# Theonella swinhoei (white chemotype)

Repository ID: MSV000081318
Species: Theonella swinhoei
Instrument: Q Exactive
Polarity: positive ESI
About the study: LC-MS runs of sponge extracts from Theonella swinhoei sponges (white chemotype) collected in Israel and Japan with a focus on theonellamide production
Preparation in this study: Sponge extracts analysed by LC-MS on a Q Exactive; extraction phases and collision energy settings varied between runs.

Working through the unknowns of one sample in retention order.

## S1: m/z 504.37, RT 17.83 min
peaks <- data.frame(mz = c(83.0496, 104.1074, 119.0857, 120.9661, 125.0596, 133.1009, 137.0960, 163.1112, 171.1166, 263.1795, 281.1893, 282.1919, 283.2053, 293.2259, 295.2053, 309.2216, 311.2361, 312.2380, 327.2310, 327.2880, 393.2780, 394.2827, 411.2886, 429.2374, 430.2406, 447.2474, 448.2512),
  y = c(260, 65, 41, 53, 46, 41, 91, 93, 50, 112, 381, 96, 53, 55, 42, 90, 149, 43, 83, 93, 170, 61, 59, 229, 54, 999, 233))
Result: Small ions: 104.1074 C5H14NO+, 83.0496 C5H7O+. Formula: undetermined. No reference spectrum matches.

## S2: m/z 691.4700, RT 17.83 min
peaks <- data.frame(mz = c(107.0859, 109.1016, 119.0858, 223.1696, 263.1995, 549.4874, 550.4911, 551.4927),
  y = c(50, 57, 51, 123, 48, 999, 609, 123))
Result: Small ions: 119.0858 C9H11+, 109.1016 C8H13+, 107.0859 C8H11+. Formula: undetermined. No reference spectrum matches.

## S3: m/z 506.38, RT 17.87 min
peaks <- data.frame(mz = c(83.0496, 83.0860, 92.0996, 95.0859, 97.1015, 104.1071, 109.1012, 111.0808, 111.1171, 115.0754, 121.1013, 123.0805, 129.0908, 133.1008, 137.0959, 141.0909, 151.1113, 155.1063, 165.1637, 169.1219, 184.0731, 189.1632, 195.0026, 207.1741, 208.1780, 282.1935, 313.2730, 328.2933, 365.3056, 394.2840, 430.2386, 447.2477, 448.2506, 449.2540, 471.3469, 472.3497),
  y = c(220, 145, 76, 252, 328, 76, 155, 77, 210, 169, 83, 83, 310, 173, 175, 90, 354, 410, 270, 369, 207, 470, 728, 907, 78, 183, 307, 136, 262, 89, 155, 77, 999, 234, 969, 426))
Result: Small ions: 165.1637 C12H21+, 123.0805 C8H11O+, 121.1013 C9H13+, 115.0754 C6H11O2+, 111.1171 C8H15+, 111.0808 C7H11O+, 109.1012 C8H13+, 104.1071 C5H14NO+, 97.1015 C7H13+, 95.0859 C7H11+, 83.0860 C6H11+, 83.0496 C5H7O+. Formula: undetermined. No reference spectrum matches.

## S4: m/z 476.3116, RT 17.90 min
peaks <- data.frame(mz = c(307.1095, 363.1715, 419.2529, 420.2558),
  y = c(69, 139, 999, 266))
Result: Formula: undetermined. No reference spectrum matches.

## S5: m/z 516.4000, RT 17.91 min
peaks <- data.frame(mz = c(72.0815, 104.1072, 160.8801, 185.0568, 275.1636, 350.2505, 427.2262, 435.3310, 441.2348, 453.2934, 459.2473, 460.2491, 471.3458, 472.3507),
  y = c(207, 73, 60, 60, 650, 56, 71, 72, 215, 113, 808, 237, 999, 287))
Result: Small ions: 104.1072 C5H14NO+, 72.0815 C4H10N+. Formula: undetermined. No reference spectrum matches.

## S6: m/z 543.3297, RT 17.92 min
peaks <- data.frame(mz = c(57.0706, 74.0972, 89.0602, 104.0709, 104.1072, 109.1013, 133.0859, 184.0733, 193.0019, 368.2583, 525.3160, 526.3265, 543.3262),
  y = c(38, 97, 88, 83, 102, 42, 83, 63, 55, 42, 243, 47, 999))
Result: Small ions: 109.1013 C8H13+, 104.1072 C5H14NO+, 104.0709 C4H10NO2+, 89.0602 C4H9O2+, 74.0972 C4H12N+, 57.0706 C4H9+. Formula: undetermined. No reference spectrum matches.

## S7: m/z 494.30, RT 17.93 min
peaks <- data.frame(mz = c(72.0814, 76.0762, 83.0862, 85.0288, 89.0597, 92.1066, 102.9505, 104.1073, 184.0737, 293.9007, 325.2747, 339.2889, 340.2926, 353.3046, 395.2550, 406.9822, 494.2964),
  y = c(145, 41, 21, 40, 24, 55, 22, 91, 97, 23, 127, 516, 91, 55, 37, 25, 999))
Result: Small ions: 104.1073 C5H14NO+, 85.0288 C4H5O2+, 76.0762 C3H10NO+, 72.0814 C4H10N+. Formula: undetermined. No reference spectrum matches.

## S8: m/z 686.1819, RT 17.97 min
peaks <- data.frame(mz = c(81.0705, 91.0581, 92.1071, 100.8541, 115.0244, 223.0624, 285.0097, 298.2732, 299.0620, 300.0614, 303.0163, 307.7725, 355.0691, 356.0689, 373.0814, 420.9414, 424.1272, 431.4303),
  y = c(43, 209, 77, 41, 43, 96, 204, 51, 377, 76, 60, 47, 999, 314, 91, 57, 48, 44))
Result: Likely siloxane background ion.

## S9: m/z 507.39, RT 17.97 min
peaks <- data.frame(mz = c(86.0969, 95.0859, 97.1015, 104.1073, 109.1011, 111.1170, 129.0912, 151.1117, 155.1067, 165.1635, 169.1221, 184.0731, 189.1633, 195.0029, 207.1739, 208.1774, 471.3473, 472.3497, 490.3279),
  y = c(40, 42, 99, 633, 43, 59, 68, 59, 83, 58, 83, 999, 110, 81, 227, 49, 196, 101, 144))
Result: Small ions: 129.0912 C7H13O2+, 111.1170 C8H15+, 104.1073 C5H14NO+, 97.1015 C7H13+. Formula: undetermined. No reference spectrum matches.

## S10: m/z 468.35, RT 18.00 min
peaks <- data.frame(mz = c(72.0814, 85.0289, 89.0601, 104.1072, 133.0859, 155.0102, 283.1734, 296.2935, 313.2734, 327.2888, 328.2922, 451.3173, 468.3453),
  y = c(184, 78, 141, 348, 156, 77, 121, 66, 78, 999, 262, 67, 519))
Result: Small ions: 104.1072 C5H14NO+, 89.0601 C4H9O2+, 85.0289 C4H5O2+, 72.0814 C4H10N+. Formula: undetermined. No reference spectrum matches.

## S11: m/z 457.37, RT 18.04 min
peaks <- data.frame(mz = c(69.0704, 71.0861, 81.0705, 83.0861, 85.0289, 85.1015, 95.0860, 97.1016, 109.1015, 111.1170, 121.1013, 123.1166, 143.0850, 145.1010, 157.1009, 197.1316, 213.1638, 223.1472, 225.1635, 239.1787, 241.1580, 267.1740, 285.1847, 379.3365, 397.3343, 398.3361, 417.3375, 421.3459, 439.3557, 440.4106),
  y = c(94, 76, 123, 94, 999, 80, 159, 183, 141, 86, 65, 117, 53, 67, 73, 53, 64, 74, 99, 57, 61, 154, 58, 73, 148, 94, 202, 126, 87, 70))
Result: Small ions: 145.1010 C11H13+, 123.1166 C9H15+, 121.1013 C9H13+, 111.1170 C8H15+, 109.1015 C8H13+, 97.1016 C7H13+, 95.0860 C7H11+, 85.1015 C6H13+, 85.0289 C4H5O2+, 83.0861 C6H11+, 81.0705 C6H9+, 71.0861 C5H11+, 69.0704 C5H9+. Formula: undetermined. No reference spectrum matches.

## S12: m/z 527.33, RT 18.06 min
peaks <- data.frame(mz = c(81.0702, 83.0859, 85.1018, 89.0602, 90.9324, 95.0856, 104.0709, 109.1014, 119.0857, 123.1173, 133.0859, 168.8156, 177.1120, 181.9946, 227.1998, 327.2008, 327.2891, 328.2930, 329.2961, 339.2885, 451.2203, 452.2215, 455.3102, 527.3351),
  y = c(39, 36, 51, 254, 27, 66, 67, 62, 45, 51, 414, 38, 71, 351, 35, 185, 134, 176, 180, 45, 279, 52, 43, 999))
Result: Small ions: 123.1173 C9H15+, 119.0857 C9H11+, 109.1014 C8H13+, 104.0709 C4H10NO2+, 95.0856 C7H11+, 89.0602 C4H9O2+, 85.1018 C6H13+, 83.0859 C6H11+, 81.0702 C6H9+. Formula: undetermined. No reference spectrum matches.

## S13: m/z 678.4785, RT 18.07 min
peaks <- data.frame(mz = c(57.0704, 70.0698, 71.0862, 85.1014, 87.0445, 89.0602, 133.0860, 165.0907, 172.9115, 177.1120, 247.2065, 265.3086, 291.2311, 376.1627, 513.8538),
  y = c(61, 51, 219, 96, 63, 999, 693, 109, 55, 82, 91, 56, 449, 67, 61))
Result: Small ions: 133.0860 C6H13O3+, 89.0602 C4H9O2+, 87.0445 C4H7O2+, 85.1014 C6H13+, 71.0862 C5H11+, 57.0704 C4H9+. Formula: undetermined. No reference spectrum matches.

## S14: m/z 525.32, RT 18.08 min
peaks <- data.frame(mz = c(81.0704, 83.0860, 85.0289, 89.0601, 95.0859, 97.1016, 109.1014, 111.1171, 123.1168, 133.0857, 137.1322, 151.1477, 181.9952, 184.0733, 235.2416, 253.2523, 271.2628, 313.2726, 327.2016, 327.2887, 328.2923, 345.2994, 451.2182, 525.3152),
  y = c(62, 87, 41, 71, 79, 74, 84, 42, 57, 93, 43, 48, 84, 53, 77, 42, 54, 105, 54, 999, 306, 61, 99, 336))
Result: Small ions: 123.1168 C9H15+, 109.1014 C8H13+, 97.1016 C7H13+, 95.0859 C7H11+, 89.0601 C4H9O2+, 83.0860 C6H11+, 81.0704 C6H9+. Formula: undetermined. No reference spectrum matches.

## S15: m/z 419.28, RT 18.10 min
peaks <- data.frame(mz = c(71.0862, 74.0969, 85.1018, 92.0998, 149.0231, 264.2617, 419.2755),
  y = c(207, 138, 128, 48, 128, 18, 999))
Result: Small ions: 85.1018 C6H13+, 74.0969 C4H12N+, 71.0862 C5H11+. Formula: undetermined. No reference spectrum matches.

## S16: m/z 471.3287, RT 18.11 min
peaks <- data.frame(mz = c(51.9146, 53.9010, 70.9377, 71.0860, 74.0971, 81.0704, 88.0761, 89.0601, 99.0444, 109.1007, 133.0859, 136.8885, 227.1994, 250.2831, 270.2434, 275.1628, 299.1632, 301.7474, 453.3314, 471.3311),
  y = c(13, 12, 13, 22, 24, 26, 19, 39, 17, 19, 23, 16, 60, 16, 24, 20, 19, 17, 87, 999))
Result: Small ions: 99.0444 C5H7O2+, 89.0601 C4H9O2+, 88.0761 C4H10NO+, 81.0704 C6H9+, 74.0971 C4H12N+, 71.0860 C5H11+. Formula: undetermined. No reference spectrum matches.
